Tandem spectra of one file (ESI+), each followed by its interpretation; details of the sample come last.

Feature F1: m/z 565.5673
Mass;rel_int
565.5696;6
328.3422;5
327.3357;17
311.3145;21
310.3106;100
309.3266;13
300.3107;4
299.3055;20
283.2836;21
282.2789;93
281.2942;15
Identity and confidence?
[M+H]+ of C36H72N2O2; probably N-[2-(hexadecanoylamino)ethyl]octadecanamide, CCCCCCCCCCCCCCCCCC(=O)NCCNC(=O)CCCCCCCCCCCCCCC or a near isomer. It comes off at 9.8 min.
Peaks: 281.2942: C18H37N2+; 282.2789: C18H36NO+; 299.3055: C18H39N2O+; 309.3266: C20H41N2+; 310.3106: C20H40NO+; 327.3357: C20H43N2O+; 565.5696: C36H73N2O2+ precursor
Candidates for C36H72N2O2 [M+H]+, with the chance of each: N-[2-(hexadecanoylamino)ethyl]octadecanamide, CCCCCCCCCCCCCCCCCC(=O)NCCNC(=O)CCCCCCCCCCCCCCC (0.73); something else (0.27)

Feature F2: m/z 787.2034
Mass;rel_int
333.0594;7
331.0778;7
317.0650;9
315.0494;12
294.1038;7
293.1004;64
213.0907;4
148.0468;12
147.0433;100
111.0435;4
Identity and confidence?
Ion formula probably C37H39O19+. It comes off at 3.6 min.
Peaks: 111.0435: C6H7O2+; 147.0433: C9H7O2+; 213.0907: C14H13O2+; 293.1004: C15H17O6+; 315.0494: C16H11O7+; 317.0650: C16H13O7+; 331.0778: C17H15O7+; 333.0594: C16H13O8+

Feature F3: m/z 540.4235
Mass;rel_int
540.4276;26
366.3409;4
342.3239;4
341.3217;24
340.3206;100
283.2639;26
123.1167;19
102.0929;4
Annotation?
Ion C31H58NO6+, likely [M+H]+ of C31H57NO6; structure open. It comes off at 7.4 min.
Peaks: 123.1167: C9H15+; 283.2639: C18H35O2+; 340.3206: C21H42NO2+; 540.4276: C31H58NO6+ precursor
Candidates for C31H57NO6 [M+H]+, with the chance of each: CCCCCCCCCCCCCCCC(=O)OCCN1C(C)(C)CC(OC(=O)CCC(=O)O)CC1(C)C (in silico) (0.23); something else (0.77)

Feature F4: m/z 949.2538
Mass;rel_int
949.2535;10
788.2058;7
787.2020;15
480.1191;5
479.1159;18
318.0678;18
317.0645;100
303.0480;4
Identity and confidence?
[M]+ of C43H49O24; a weak lead is COc1cc(-c2[o+]c3cc(O)cc(OC4OC(CO)C(O)C(O)C4O)c3cc2OC2OC(COC3OC(C)C(OC(=O)C=Cc4ccc(O)c(O)c4)C(O)C3O)C(O)C(O)C2O)cc(O)c1O or something close to it. It comes off at 3.1 min.
Peaks: 303.0480: C15H11O7+; 317.0645: C16H13O7+; 479.1159: C22H23O12+; 787.2020: C37H39O19+; 949.2535: C43H49O24+ precursor
Candidates for C43H49O24 [M]+, with the chance of each: COc1cc(-c2[o+]c3cc(O)cc(OC4OC(CO)C(O)C(O)C4O)c3cc2OC2OC(COC3OC(C)C(OC(=O)C=Cc4ccc(O)c(O)c4)C(O)C3O)C(O)C(O)C2O)cc(O)c1O (0.38); COc1cc(-c2[o+]c3cc(O)cc(OC4OC(CO)C(O)C(O)C4O)c3cc2OC2OC(COC3OC(C)C(O)C(O)C3O)C(O)C(OC(=O)C=Cc3ccc(O)c(O)c3)C2O)cc(O)c1O (0.06); something else (0.56)

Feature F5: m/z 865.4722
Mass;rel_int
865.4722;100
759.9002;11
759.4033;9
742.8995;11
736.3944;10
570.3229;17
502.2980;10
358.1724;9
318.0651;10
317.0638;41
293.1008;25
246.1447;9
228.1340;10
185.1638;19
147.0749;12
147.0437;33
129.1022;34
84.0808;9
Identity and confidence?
Fragments with one fitting formula: 147.0749 C5H11N2O3+, 84.0808 C5H10N+. Often a marker: 84.0808 (lysine or pipecolate immonium); isomers are possible. Formula: undetermined. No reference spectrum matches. It comes off at 3.4 min.

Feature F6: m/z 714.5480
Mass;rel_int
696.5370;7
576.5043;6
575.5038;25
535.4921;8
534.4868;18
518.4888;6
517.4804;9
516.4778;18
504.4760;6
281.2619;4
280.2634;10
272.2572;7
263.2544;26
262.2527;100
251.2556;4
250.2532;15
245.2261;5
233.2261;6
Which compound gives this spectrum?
Tentatively the lipid HexCer 34:2;O3 (C40H75NO9, [M+H]+). It comes off at 9.4 min.
Peaks: 233.2261: C17H29+; 245.2261: C18H29+; 250.2532: C17H32N+; 262.2527: C18H32N+; 272.2572: C16H34NO2+; 280.2634: C18H34NO+; 504.4760: C33H62NO2+; 516.4778: C34H62NO2+; 518.4888: C34H64NO2+; 534.4868: C34H64NO3+; 575.5038: C37H67O4+; 696.5370: C40H74NO8+

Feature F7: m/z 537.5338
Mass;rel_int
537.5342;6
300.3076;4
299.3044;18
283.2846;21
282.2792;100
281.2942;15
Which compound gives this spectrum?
[M+H]+ of C34H68N2O2; a weak lead is N-[2-(hexadecanoylamino)ethyl]hexadecanamide, CCCCCCCCCCCCCCCC(=O)NCCNC(=O)CCCCCCCCCCCCCCC or something close to it. It comes off at 11.5 min.
Peaks: 281.2942: C18H37N2+; 282.2792: C18H36NO+; 299.3044: C18H39N2O+; 537.5342: C34H69N2O2+ precursor
Candidates for C34H68N2O2 [M+H]+, with the chance of each: N-[2-(hexadecanoylamino)ethyl]hexadecanamide, CCCCCCCCCCCCCCCC(=O)NCCNC(=O)CCCCCCCCCCCCCCC (0.68); something else (0.32)

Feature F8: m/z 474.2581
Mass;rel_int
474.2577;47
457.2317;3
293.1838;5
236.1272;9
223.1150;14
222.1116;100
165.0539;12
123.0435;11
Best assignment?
[M+H]+ of C25H35N3O6, probably Di-dihydrocaffeoyl spermidine, O=C(CCc1ccc(O)c(O)c1)NCCCCNCCCNC(=O)CCc1ccc(O)c(O)c1. It comes off at 2.7 min.
Peaks: 123.0435: C7H7O2+; 165.0539: C9H9O3+; 222.1116: C12H16NO3+; 236.1272: C13H18NO3+; 293.1838: C16H25N2O3+; 474.2577: C25H36N3O6+ precursor
Candidates for C25H35N3O6 [M+H]+, with the chance of each: Di-dihydrocaffeoyl spermidine, O=C(CCc1ccc(O)c(O)c1)NCCCCNCCCNC(=O)CCc1ccc(O)c(O)c1 (0.81); NCCCCN(CCCNC(=O)CCc1ccc(O)c(O)c1)C(=O)CCc1ccc(O)c(O)c1 (0.06); NCCCNCCCCN(C(=O)CCc1ccc(O)c(O)c1)C(=O)CCc1ccc(O)c(O)c1 (0.03); NCCCN(CCCCNC(=O)CCc1ccc(O)c(O)c1)C(=O)CCc1ccc(O)c(O)c1 (0.03); something else (0.07)

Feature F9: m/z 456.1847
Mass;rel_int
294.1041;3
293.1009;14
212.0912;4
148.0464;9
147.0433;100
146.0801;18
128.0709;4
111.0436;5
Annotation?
Ion C21H30NO10+, likely [M+H]+ of C21H29NO10; structure open. It comes off at 2.7 min.
Peaks: 111.0436: C6H7O2+; 146.0801: C6H12NO3+; 147.0433: C9H7O2+; 293.1009: C15H17O6+

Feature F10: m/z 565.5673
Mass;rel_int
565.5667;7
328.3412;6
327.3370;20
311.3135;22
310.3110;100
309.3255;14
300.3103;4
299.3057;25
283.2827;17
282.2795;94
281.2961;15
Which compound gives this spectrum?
[M+H]+ of C36H72N2O2; probably N-[2-(hexadecanoylamino)ethyl]octadecanamide, CCCCCCCCCCCCCCCCCC(=O)NCCNC(=O)CCCCCCCCCCCCCCC or a near isomer. It comes off at 9.8 min.
Peaks: 281.2961: C18H37N2+; 282.2795: C18H36NO+; 299.3057: C18H39N2O+; 309.3255: C20H41N2+; 310.3110: C20H40NO+; 327.3370: C20H43N2O+; 565.5667: C36H73N2O2+ precursor
Candidates for C36H72N2O2 [M+H]+, with the chance of each: N-[2-(hexadecanoylamino)ethyl]octadecanamide, CCCCCCCCCCCCCCCCCC(=O)NCCNC(=O)CCCCCCCCCCCCCCC (0.73); something else (0.27)

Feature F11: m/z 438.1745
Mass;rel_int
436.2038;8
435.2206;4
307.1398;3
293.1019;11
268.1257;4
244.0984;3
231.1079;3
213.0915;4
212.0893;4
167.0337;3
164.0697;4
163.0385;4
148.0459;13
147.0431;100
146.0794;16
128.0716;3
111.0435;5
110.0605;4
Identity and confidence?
Ion formula probably C21H28NO9+. It comes off at 2.7 min.
Peaks: 110.0605: C6H8NO+; 111.0435: C6H7O2+; 147.0431: C9H7O2+; 163.0385: C9H7O3+; 164.0697: C9H10NO2+; 213.0915: C14H13O2+; 293.1019: C15H17O6+

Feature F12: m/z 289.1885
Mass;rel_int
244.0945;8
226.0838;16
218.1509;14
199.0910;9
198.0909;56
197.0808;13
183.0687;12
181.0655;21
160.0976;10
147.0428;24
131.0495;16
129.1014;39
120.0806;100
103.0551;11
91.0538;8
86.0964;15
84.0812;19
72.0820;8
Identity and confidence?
Fragments with one fitting formula: 120.0806 C8H10N+, 91.0538 C7H7+, 86.0964 C5H12N+, 84.0812 C5H10N+. Often a marker: 120.0806 (phenylalanine immonium), 84.0812 (lysine or pipecolate immonium); isomers are possible. Formula: undetermined. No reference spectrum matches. It comes off at 2.8 min.

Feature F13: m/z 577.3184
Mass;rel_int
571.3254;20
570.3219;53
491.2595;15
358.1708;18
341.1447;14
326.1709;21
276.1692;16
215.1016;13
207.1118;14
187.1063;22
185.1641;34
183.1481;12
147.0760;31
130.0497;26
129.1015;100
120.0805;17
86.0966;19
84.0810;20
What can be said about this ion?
Fragments with one fitting formula: 130.0497 C5H8NO3+, 120.0805 C8H10N+, 86.0966 C5H12N+, 84.0810 C5H10N+. Often a marker: 120.0805 (phenylalanine immonium), 86.0966 (leucine or isoleucine immonium), 84.0810 (lysine or pipecolate immonium); isomers are possible. Formula: undetermined. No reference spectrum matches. It comes off at 3.4 min.

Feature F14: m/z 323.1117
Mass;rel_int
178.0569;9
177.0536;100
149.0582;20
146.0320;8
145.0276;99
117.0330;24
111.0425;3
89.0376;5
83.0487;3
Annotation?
[M+H-H2O]+ of C16H20O8; a weak lead is COc1cc(C=CC(=O)OC2C(C)OC(O)C(O)C2O)ccc1O or something close to it. It comes off at 3.0 min.
Peaks: 89.0376: C7H5+; 117.0330: C8H5O+; 145.0276: C9H5O2+; 149.0582: C9H9O2+; 177.0536: C10H9O3+
Candidates for C16H20O8 [M+H-H2O]+, with the chance of each: COc1cc(C=CC(=O)OC2C(C)OC(O)C(O)C2O)ccc1O (0.40); COc1cc(C=CC(=O)OC2C(O)C(C)OC(O)C2O)ccc1O (0.06); COc1cc(C=CC(=O)OC2C(O)OC(C)C(O)C2O)ccc1O (0.06); something else (0.48)

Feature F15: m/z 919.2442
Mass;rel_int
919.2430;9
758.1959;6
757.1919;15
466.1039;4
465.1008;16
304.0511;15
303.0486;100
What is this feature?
[M]+ of C42H47O23; a weak lead is Delphinidin-3-coumaroyl rutinoside-5-glucoside, CC1OC(OCC2OC(Oc3cc4c(OC5OC(CO)C(O)C(O)C5O)cc(O)cc4[o+]c3-c3cc(O)c(O)c(O)c3)C(O)C(O)C2O)C(O)C(O)C1OC(=O)C=Cc1ccc(O)cc1 or something close to it. It comes off at 3.0 min.
Peaks: 303.0486: C15H11O7+; 465.1008: C21H21O12+; 757.1919: C36H37O18+; 919.2430: C42H47O23+ precursor
Candidates for C42H47O23 [M]+, with the chance of each: Delphinidin-3-coumaroyl rutinoside-5-glucoside, CC1OC(OCC2OC(Oc3cc4c(OC5OC(CO)C(O)C(O)C5O)cc(O)cc4[o+]c3-c3cc(O)c(O)c(O)c3)C(O)C(O)C2O)C(O)C(O)C1OC(=O)C=Cc1ccc(O)cc1 (0.54); CC1OC(OCC2OC(Oc3cc4c(OC5OC(CO)C(O)C(O)C5O)cc(O)cc4[o+]c3-c3cc(O)c(O)c(O)c3)C(O)C(O)C2O)C(O)C(OC(=O)C=Cc2ccc(O)cc2)C1O (0.04); something else (0.42)

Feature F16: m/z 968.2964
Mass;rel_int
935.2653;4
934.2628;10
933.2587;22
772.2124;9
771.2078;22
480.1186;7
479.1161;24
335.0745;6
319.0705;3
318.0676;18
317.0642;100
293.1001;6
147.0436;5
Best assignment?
Ion formula probably C43H54NO24+. It comes off at 3.2 min.
Peaks: 147.0436: C9H7O2+; 293.1001: C15H17O6+; 317.0642: C16H13O7+; 335.0745: C16H15O8+; 479.1161: C22H23O12+; 771.2078: C37H39O18+; 933.2587: C43H49O23+

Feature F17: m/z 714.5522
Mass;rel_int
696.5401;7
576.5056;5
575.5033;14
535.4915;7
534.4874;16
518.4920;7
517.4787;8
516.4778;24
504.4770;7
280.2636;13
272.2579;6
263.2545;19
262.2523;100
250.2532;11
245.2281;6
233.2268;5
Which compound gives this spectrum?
Tentatively the lipid HexCer 34:2;O3 (C40H75NO9, [M+H]+). It comes off at 9.5 min.
Peaks: 233.2268: C17H29+; 250.2532: C17H32N+; 262.2523: C18H32N+; 272.2579: C16H34NO2+; 280.2636: C18H34NO+; 504.4770: C33H62NO2+; 516.4778: C34H62NO2+; 518.4920: C34H64NO2+; 534.4874: C34H64NO3+; 575.5033: C37H67O4+; 696.5401: C40H74NO8+

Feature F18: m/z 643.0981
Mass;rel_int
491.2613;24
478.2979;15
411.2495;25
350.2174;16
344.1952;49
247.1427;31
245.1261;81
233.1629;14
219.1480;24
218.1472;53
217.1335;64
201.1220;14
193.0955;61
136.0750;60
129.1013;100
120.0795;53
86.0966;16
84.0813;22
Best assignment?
Fragments with one fitting formula: 86.0966 C5H12N+, 84.0813 C5H10N+. Often a marker: 86.0966 (leucine or isoleucine immonium), 84.0813 (lysine or pipecolate immonium); isomers are possible. Formula: undetermined. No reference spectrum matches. It comes off at 4.3 min.

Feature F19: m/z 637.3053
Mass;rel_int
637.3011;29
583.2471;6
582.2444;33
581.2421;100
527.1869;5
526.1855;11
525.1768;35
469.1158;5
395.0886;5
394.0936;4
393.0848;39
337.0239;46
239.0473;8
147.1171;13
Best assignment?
Ion formula probably C33H51O8P2+. It comes off at 8.3 min.
Peaks: 147.1171: C11H15+; 393.0848: C15H23O8P2+; 469.1158: C21H27O8P2+; 525.1768: C25H35O8P2+; 526.1855: C25H36O8P2+•; 581.2421: C29H43O8P2+; 637.3011: C33H51O8P2+ precursor

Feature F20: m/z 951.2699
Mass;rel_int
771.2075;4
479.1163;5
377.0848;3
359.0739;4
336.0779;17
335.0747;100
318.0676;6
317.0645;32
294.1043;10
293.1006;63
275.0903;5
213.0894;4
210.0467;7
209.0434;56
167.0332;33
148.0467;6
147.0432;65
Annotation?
Ion C43H51O24+, likely [M+H]+ of C43H50O24; structure open. It comes off at 3.2 min.
Peaks: 147.0432: C9H7O2+; 167.0332: C8H7O4+; 209.0434: C10H9O5+; 275.0903: C15H15O5+; 293.1006: C15H17O6+; 317.0645: C16H13O7+; 335.0747: C16H15O8+; 359.0739: C18H15O8+; 479.1163: C22H23O12+

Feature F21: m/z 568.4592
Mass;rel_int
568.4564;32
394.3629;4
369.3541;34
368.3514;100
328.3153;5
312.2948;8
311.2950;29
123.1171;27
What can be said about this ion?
Ion C33H62NO6+, likely [M+H]+ of C33H61NO6; structure open. It comes off at 8.0 min.
Peaks: 123.1171: C9H15+; 311.2950: C20H39O2+; 368.3514: C23H46NO2+; 568.4564: C33H62NO6+ precursor
Candidates for C33H61NO6 [M+H]+, with the chance of each: CCCCCCCCCCCCCCCCCC(=O)OCCN1C(C)(C)CC(OC(=O)CCC(=O)O)CC1(C)C (in silico) (0.22); something else (0.78)

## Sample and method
Organism or sample type: Solanum tuberosum
MS platform: maXis
Study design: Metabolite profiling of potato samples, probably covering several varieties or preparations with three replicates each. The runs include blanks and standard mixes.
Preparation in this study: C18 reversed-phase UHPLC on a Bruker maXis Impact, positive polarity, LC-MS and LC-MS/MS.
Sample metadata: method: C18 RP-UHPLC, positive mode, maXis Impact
Study: Food potato 2018
Accession: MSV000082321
